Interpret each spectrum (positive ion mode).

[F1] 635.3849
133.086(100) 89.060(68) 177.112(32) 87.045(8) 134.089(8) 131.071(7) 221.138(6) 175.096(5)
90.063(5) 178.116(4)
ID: Likely HO-PEG14-OH, OCCOCCOCCOCCOCCOCCOCCOCCOCCOCCOCCOCCOCCOCCO (C28H58O15, [M+H]+). Class: Organooxygen compounds. Eluted at 2.7 min.
Chance of each structure for C28H58O15 [M+H]+: HO-PEG14-OH, OCCOCCOCCOCCOCCOCCOCCOCCOCCOCCOCCOCCOCCOCCO, p=82%; something else, p=18%
Peak formulas, by exact mass: 87.045 C4H7O2+; 89.060 C4H9O2+; 131.071 C6H11O3+; 133.086 C6H13O3+; 175.096 C8H15O4+; 177.112 C8H17O4+; 221.138 C10H21O5+

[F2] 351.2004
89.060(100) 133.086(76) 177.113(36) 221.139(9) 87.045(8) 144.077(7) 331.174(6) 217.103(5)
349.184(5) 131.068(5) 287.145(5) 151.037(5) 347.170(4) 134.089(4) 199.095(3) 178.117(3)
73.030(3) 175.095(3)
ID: Ranked ion formulas (unconfirmed): C16H31O8+, score 0.26. Low-mass fragments fit 144.077 C5H10N3O2+, 89.060 C4H9O2+, 87.045 C4H7O2+. Possible markers: 89.060 (polyethylene glycol unit). Eluted at 2.7 min.

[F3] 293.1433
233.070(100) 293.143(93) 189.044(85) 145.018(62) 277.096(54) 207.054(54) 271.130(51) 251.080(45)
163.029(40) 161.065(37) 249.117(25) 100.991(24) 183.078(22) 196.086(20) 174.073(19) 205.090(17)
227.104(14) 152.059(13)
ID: Reads as calcium adduct ion (CaC15H25O3+). Eluted at 2.6 min.

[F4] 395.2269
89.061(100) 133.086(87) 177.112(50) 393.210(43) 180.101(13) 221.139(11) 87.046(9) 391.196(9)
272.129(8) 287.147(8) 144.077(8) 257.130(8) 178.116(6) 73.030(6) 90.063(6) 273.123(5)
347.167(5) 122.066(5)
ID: Reads as magnesium adduct ion (MgC18H33N3O5+). Eluted at 2.7 min.

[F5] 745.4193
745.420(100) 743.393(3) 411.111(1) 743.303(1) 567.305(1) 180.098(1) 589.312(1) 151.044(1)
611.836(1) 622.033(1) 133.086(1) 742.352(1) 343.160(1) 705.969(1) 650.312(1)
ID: Best ion formula, uncertain: C32H66NaO17+. This ion alone may not settle the call. Eluted at 2.7 min.

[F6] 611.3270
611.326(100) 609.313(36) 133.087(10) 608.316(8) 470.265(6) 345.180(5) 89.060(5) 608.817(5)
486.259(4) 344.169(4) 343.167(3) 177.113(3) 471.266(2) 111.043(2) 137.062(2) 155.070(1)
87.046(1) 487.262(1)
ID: Low-mass fragments fit 133.087 C6H13O3+, 89.060 C4H9O2+. Possible markers: 133.087 (polyethylene glycol unit). Eluted at 2.8 min.

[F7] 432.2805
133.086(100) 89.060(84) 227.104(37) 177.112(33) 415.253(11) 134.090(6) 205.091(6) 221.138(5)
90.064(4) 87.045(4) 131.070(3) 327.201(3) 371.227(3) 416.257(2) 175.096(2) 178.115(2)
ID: Likely Nonaethylene glycol, OCCOCCOCCOCCOCCOCCOCCOCCOCCO (C18H38O10, [M+NH4]+). Class: Organooxygen compounds. Eluted at 2.5 min.
Chance of each structure for C18H38O10 [M+NH4]+: Nonaethylene glycol, OCCOCCOCCOCCOCCOCCOCCOCCOCCO, p=86%; something else, p=14%
Peak formulas, by exact mass: 89.060 C4H9O2+; 133.086 C6H13O3+; 177.112 C8H17O4+; 221.138 C10H21O5+; 415.253 C18H39O10+

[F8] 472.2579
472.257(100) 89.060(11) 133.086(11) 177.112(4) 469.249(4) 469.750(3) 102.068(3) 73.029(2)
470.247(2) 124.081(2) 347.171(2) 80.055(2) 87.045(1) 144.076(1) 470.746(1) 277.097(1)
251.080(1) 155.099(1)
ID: Low-mass fragments fit 144.076 C5H10N3O2+, 133.086 C6H13O3+, 89.060 C4H9O2+, 73.029 C3H5O2+. Possible markers: 133.086 (polyethylene glycol unit), 89.060 (polyethylene glycol unit). Eluted at 2.8 min.

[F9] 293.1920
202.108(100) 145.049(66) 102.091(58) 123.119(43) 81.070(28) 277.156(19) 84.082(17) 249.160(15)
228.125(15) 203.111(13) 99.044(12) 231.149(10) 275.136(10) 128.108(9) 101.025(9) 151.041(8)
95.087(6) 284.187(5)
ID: Low-mass fragments fit 84.082 C5H10N+, 81.070 C6H9+. Possible markers: 84.082 (lysine or pipecolate immonium). Eluted at 2.4 min.

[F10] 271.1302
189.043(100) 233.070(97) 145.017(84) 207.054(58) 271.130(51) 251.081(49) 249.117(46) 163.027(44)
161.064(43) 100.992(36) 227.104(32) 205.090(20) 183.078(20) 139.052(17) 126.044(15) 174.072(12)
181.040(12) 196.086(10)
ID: Reads as calcium adduct ion (CaC9H24N2O3Na+). Eluted at 2.6 min.

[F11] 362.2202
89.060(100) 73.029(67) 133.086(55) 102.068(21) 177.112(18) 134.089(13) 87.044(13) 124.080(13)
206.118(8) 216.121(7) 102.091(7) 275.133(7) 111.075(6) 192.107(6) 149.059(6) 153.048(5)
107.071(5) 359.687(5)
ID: Low-mass fragments fit 107.071 C4H11O3+, 89.060 C4H9O2+, 87.044 C4H7O2+, 73.029 C3H5O2+. Possible markers: 89.060 (polyethylene glycol unit). Eluted at 2.7 min.

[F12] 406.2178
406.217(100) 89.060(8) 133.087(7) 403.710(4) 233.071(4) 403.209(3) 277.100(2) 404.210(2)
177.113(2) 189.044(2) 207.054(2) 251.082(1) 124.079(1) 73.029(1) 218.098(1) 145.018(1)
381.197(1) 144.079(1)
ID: Low-mass fragments fit 133.087 C6H13O3+, 89.060 C4H9O2+, 73.029 C3H5O2+. Possible markers: 133.087 (polyethylene glycol unit), 89.060 (polyethylene glycol unit). Eluted at 2.7 min.

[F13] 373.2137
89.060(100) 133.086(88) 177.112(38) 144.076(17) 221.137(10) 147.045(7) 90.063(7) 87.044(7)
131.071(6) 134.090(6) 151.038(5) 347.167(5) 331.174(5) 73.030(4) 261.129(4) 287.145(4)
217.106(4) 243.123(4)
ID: Reads as magnesium adduct ion (MgC17H35NO4S+). Eluted at 2.7 min.

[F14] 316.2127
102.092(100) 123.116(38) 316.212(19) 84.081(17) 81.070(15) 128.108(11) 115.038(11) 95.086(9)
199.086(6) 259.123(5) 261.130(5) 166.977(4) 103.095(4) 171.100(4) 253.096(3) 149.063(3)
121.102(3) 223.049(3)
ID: C16H30NO5+; most likely C16H29NO5 as [M+H]+. No structure assigned. This scan alone may not settle the call. Eluted at 2.4 min.
Chance of each structure for C16H29NO5 [M+H]+: COC(=O)CCC(=O)OCCN1C(C)(C)CC(O)CC1(C)C, p=17%; something else, p=83%
Peak formulas, by exact mass: 81.070 C6H9+; 84.081 C5H10N+; 95.086 C7H11+; 102.092 C5H12NO+; 115.038 C5H7O3+; 123.116 C9H15+; 316.212 C16H30NO5+ precursor

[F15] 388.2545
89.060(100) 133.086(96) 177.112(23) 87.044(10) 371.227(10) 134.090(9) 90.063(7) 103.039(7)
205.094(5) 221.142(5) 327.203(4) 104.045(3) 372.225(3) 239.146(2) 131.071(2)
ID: Likely Octaethylene glycol, OCCOCCOCCOCCOCCOCCOCCOCCO (C16H34O9, [M+NH4]+). Class: Organooxygen compounds. Eluted at 2.5 min.
Chance of each structure for C16H34O9 [M+NH4]+: Octaethylene glycol, OCCOCCOCCOCCOCCOCCOCCOCCO, p=89%; something else, p=11%
Peak formulas, by exact mass: 87.044 C4H7O2+; 89.060 C4H9O2+; 103.039 C4H7O3+; 133.086 C6H13O3+; 177.112 C8H17O4+; 327.203 C14H31O8+; 371.227 C16H35O9+

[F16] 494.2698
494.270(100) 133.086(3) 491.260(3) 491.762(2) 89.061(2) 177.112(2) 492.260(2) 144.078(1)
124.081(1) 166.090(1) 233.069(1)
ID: Low-mass fragments fit 133.086 C6H13O3+, 89.061 C4H9O2+. Possible markers: 133.086 (polyethylene glycol unit), 89.061 (polyethylene glycol unit). Eluted at 2.8 min.

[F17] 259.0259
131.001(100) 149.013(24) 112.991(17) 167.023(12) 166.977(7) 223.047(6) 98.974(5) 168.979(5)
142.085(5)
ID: Likely metal adduct ion. Eluted at 0.3 min.

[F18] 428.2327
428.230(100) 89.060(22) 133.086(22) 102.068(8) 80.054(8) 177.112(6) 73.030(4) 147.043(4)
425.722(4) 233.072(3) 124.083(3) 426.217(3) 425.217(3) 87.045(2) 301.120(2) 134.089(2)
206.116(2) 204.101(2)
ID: Low-mass fragments fit 133.086 C6H13O3+, 89.060 C4H9O2+, 87.045 C4H7O2+. Possible markers: 133.086 (polyethylene glycol unit), 89.060 (polyethylene glycol unit). Eluted at 2.8 min.

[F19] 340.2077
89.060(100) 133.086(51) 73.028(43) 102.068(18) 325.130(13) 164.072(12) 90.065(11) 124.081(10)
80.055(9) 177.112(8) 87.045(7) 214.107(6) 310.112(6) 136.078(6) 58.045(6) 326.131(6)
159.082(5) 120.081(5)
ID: Low-mass fragments fit 133.086 C6H13O3+, 120.081 C8H10N+, 89.060 C4H9O2+, 87.045 C4H7O2+, 73.028 C3H5O2+. Possible markers: 133.086 (polyethylene glycol unit), 89.060 (polyethylene glycol unit). Eluted at 2.7 min.

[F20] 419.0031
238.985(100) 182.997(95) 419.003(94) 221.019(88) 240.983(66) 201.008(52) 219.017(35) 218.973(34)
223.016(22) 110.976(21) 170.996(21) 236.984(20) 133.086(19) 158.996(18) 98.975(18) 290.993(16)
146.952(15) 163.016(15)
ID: Likely Sucralose, OCC1OC(OC2(CCl)OC(CCl)C(O)C2O)C(O)C(O)C1Cl or a close isomer (C12H19Cl3O8, [M+Na]+). Class: Organooxygen compounds. Eluted at 2.4 min.
Chance of each structure for C12H19Cl3O8 [M+Na]+: Sucralose, OCC1OC(OC2(CCl)OC(CCl)C(O)C2O)C(O)C(O)C1Cl, p=31%; OC1C(CCl)OC(OC2(CCl)OC(CCl)C(O)C2O)C(O)C1O, p=18%; OCC1OC(CCl)(OC2OC(CCl)C(Cl)C(O)C2O)C(O)C1O, p=12%; OCC1(OC2OC(CCl)C(Cl)C(O)C2O)OC(CCl)C(O)C1O, p=11%; CC1(OC2OC(CO)C(Cl)C(O)C2O)OC(C(Cl)Cl)C(O)C1O, p=8%; something else, p=20%
Peak formulas, by exact mass: 110.976 C3H5Cl2+; 133.086 C6H13O3+; 221.019 C6H11ClNaO5+; 223.016 C11H8ClO3+; 238.985 C6H10Cl2NaO4+; 240.983 C11H7Cl2O2+; 419.003 C12H19Cl3NaO8+ precursor

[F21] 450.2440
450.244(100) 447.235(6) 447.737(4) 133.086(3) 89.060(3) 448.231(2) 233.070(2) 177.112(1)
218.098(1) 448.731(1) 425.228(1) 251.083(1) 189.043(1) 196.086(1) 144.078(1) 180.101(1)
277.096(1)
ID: Low-mass fragments fit 133.086 C6H13O3+, 89.060 C4H9O2+. Possible markers: 133.086 (polyethylene glycol unit), 89.060 (polyethylene glycol unit). Eluted at 2.8 min.

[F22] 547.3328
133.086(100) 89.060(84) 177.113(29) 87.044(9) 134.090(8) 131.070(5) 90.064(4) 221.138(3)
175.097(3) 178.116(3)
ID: Likely dodecaethylene glycol, OCCOCCOCCOCCOCCOCCOCCOCCOCCOCCOCCOCCO (C24H50O13, [M+H]+). Class: Organooxygen compounds. Eluted at 2.6 min.
Chance of each structure for C24H50O13 [M+H]+: dodecaethylene glycol, OCCOCCOCCOCCOCCOCCOCCOCCOCCOCCOCCOCCO, p=83%; something else, p=17%
Peak formulas, by exact mass: 87.044 C4H7O2+; 89.060 C4H9O2+; 131.070 C6H11O3+; 133.086 C6H13O3+; 177.113 C8H17O4+

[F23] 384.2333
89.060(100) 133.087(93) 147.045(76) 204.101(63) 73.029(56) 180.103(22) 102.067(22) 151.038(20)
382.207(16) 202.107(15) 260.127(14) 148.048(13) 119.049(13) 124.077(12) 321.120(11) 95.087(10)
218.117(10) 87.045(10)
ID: Low-mass fragments fit 133.087 C6H13O3+, 89.060 C4H9O2+, 87.045 C4H7O2+, 73.029 C3H5O2+. Possible markers: 133.087 (polyethylene glycol unit), 89.060 (polyethylene glycol unit). Eluted at 2.7 min.

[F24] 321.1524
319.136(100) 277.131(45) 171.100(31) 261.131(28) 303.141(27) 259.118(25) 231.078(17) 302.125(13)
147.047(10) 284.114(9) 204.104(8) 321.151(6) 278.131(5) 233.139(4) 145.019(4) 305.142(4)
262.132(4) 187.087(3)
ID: Precursor loses H2O to 303.141, C2H4O2 to 261.131. Eluted at 2.3 min.

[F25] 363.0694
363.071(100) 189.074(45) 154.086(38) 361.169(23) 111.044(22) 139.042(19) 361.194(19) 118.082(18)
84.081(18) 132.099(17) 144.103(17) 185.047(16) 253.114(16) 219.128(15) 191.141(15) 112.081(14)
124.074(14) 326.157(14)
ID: Low-mass fragments fit 144.103 C7H14NO2+, 84.081 C5H10N+. Possible markers: 84.081 (lysine or pipecolate immonium). Eluted at 0.2 min.
